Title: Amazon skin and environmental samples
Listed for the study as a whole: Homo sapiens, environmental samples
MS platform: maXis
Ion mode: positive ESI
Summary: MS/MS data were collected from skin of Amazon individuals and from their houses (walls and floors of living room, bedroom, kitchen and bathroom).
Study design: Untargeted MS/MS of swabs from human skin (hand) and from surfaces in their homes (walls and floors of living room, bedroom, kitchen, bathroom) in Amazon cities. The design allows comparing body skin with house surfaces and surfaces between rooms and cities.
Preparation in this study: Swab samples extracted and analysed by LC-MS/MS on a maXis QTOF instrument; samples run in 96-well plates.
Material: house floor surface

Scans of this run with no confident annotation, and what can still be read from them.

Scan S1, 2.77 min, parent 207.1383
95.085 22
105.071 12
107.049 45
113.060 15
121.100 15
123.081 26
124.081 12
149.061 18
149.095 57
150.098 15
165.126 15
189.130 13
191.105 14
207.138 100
The ion is C13H19O2+.

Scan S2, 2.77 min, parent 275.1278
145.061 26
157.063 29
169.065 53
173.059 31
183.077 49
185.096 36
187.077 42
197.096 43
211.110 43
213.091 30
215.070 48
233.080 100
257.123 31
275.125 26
Ion C16H19O4+, likely [M+H]+ of C16H18O4; structure open.

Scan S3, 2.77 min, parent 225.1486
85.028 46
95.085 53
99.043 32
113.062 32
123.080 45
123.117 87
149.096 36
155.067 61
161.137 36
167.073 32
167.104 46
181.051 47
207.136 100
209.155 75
The ion is C13H21O3+.

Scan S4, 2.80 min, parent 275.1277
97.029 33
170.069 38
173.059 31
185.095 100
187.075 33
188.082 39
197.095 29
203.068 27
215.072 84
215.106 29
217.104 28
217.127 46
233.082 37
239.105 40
Mass differences fit 2 H2O to 239.105, C3H6 to 233.082, C2H4O2 to 215.106. By mass alone: 97.029 C5H5O2+. No confident formula. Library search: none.

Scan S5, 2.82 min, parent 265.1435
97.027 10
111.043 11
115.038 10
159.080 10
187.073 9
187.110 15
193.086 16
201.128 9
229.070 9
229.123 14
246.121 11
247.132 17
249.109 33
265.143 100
Ion C15H21O4+, likely [M+H]+ of C15H20O4; structure open.

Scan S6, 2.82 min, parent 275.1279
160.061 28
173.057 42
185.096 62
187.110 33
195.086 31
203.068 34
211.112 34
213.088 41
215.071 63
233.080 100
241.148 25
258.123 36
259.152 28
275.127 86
The ion is C16H19O4+.

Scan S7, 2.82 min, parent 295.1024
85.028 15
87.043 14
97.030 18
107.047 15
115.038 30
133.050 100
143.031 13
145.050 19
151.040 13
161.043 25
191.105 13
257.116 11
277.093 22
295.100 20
Best ion formula, uncertain: C11H19O9+. (p = 0.88).
Peaks: 295.100 = C11H19O9+ (precursor) | 277.093 = C11H17O8+ (H2O lost) | 145.050 = C6H9O4+ | 133.050 = C5H9O4+ | 115.038 = C5H7O3+ | 87.043 = C4H7O2+ | 85.028 = C4H5O2+

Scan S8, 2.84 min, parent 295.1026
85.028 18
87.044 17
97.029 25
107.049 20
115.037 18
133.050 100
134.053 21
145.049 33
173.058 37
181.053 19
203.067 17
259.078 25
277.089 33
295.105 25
The ion is C11H19O9+.

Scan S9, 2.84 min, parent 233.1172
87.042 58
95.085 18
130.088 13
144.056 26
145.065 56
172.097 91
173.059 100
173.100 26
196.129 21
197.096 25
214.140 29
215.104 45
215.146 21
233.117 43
The ion is C14H17O3+.

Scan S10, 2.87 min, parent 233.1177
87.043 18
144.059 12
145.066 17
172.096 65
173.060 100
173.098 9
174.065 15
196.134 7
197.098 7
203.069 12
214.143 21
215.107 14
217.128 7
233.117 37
The ion is C14H17O3+.

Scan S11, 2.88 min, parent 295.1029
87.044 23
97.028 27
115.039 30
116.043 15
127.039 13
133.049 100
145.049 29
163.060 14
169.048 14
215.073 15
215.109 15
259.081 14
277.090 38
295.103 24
Ion C11H19O9+, likely [M+H]+ of C11H18O9; structure open. (p = 0.71).
Peaks: 295.103 = C11H19O9+ (precursor) | 277.090 = C11H17O8+ (H2O lost) | 259.081 = C11H15O7+ (2 H2O lost) | 163.060 = C6H11O5+ | 145.049 = C6H9O4+ | 133.049 = C5H9O4+ | 127.039 = C6H7O3+ | 115.039 = C5H7O3+ | 97.028 = C5H5O2+ | 87.044 = C4H7O2+

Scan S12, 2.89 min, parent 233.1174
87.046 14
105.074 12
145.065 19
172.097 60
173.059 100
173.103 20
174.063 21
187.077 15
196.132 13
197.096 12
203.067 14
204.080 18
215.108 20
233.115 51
Mass differences fit 2 H2O to 197.096. No confident formula. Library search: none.

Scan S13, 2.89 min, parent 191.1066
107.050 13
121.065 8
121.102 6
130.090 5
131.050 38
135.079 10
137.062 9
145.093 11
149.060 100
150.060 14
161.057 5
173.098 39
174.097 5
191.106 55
The ion is C12H15O2+. This scan alone may not settle the call. (p = 0.97).
Peaks: 191.106 = C12H15O2+ (precursor) | 149.060 = C9H9O2+ (C3H6 lost) | 131.050 = C9H7O+ (C3H8O lost) | 121.102 = C9H13+ (C3H2O2 lost) | 121.065 = C8H9O+ (C4H6O lost)

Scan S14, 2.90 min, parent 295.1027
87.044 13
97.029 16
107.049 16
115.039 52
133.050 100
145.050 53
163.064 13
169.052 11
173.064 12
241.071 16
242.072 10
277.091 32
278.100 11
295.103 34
Ion C11H19O9+, likely [M+H]+ of C11H18O9; structure open. (p = 0.71).
Peaks: 295.103 = C11H19O9+ (precursor) | 277.091 = C11H17O8+ (H2O lost) | 241.071 = C11H13O6+ (3 H2O lost) | 145.050 = C6H9O4+ | 133.050 = C5H9O4+ | 115.039 = C5H7O3+ | 107.049 = C7H7O+ | 97.029 = C5H5O2+ | 87.044 = C4H7O2+

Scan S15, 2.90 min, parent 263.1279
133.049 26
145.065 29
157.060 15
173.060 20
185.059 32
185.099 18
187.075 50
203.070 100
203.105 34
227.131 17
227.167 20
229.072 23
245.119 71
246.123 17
Ion C15H19O4+, likely [M+H]+ of C15H18O4; structure open.

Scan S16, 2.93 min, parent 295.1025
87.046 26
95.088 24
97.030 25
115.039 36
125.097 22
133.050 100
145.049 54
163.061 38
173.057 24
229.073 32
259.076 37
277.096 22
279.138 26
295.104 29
Best ion formula, uncertain: C11H19O9+.

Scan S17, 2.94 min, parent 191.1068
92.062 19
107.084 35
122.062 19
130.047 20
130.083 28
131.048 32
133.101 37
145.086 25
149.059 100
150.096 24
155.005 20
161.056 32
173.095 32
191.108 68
Ion C12H15O2+, likely [M+H]+ of C12H14O2; structure open.

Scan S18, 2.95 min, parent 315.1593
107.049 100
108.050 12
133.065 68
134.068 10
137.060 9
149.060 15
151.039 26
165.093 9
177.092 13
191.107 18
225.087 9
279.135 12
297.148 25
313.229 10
[M+H]+ of C19H22O4; a weak lead is Platyphyllonol, O=C(CCc1ccc(O)cc1)CC(O)CCc1ccc(O)cc1 or something close to it. Likely class: Diarylheptanoids. (p = 0.65).
Peaks: 297.148 = C19H21O3+ (H2O lost) | 191.107 = C12H15O2+ | 177.092 = C11H13O2+ | 151.039 = C8H7O3+ | 149.060 = C9H9O2+ | 137.060 = C8H9O2+ | 133.065 = C9H9O+ | 107.049 = C7H7O+
Chance of each structure for C19H22O4 [M+H]+: Platyphyllonol, O=C(CCc1ccc(O)cc1)CC(O)CCc1ccc(O)cc1: 0.34 | something else: 0.66

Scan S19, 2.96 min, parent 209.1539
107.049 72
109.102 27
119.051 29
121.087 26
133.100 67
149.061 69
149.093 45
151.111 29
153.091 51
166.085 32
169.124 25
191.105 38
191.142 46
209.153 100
The ion is C13H21O2+.

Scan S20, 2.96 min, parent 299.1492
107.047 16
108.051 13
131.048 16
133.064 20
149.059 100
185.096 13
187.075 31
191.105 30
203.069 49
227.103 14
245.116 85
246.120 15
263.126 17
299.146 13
Best ion formula, uncertain: C15H23O6+. (p = 0.59).
Peaks: 299.146 = C15H23O6+ (precursor) | 263.126 = C15H19O4+ (2 H2O lost) | 245.116 = C15H17O3+ (3 H2O lost) | 203.069 = C12H11O3+ (C3H12O3 lost) | 187.075 = C12H11O2+ | 185.096 = C13H13O+ | 149.059 = C9H9O2+ | 133.064 = C9H9O+ | 131.048 = C9H7O+
Chance of each structure for C15H22O6 [M+H]+: Hydroheptilidic-acid, CC(C)C1CCC2(O)COC(=O)C2C1C=C(CO)C(=O)O: 0.09 | C=C(C(=O)O)C(O)C1C(C(C)C)CCC2(O)COC(=O)C12: 0.05 | something else: 0.86

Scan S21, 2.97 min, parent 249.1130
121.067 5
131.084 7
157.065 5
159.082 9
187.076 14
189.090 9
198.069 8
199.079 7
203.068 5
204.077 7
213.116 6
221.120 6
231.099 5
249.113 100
The ion is C14H17O4+. This scan alone may not settle the call.

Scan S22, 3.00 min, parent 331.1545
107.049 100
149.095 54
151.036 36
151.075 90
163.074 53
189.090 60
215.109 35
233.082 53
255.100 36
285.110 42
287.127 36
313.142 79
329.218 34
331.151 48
Likely Tetrahydrosappanone A Trimethyl Ether, COc1ccc2c(c1)OCC(Cc1ccc(OC)c(OC)c1)C2O (C19H22O5, [M+H]+). (p = 0.75).
Peaks: 331.151 = C19H23O5+ (precursor) | 313.142 = C19H21O4+ (H2O lost) | 287.127 = C17H19O4+ (C2H4O lost) | 285.110 = C17H17O4+ (C2H6O lost) | 255.100 = C16H15O3+ (C3H8O2 lost) | 233.082 = C13H13O4+ (C6H10O lost) | 189.090 = C12H13O2+ | 151.075 = C9H11O2+ from *Cc1ccc(OC)c(OC)c1 | 149.095 = C10H13O+ | 107.049 = C7H7O+ hydroxybenzyl
Chance of each structure for C19H22O5 [M+H]+: Tetrahydrosappanone A Trimethyl Ether, COc1ccc2c(c1)OCC(Cc1ccc(OC)c(OC)c1)C2O: 0.75 | something else: 0.25

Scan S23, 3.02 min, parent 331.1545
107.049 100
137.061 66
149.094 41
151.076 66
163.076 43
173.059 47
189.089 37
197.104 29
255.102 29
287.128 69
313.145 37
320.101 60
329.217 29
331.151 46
Ion C19H23O5+, likely [M+H]+ of C19H22O5; structure open.

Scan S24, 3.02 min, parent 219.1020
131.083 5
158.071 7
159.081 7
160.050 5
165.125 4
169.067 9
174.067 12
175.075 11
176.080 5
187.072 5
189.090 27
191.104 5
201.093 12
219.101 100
The ion is C13H15O3+.

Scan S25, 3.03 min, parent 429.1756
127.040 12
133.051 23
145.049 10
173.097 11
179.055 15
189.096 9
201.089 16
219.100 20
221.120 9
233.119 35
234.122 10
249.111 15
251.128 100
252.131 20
Best ion formula, uncertain: C20H29O10+. This scan alone may not settle the call. (p = 0.86).
Peaks: 251.128 = C14H19O4+ | 249.111 = C14H17O4+ | 233.119 = C14H17O3+ | 179.055 = C6H11O6+ | 173.097 = C12H13O+ | 145.049 = C6H9O4+ | 127.040 = C6H7O3+

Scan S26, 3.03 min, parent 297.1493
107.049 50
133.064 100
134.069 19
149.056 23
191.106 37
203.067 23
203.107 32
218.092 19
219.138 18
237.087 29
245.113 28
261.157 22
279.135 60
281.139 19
Ion C19H21O3+, likely [M+H]+ of C19H20O3; structure open. Much of the strong signal is not assigned to this ion.

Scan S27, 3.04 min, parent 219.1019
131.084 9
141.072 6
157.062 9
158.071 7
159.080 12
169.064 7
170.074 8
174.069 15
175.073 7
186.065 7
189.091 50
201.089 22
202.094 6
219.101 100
The ion is C13H15O3+. This scan alone may not settle the call.

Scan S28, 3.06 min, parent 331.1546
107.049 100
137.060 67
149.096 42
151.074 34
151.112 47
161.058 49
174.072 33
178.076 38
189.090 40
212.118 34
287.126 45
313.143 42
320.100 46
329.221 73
[M+H]+ of C19H22O5; a weak lead is Tetrahydrosappanone A Trimethyl Ether, COc1ccc2c(c1)OCC(Cc1ccc(OC)c(OC)c1)C2O or something close to it.

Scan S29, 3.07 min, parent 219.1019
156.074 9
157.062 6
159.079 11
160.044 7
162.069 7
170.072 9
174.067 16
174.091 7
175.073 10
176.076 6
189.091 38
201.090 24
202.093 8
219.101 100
The ion is C13H15O3+.
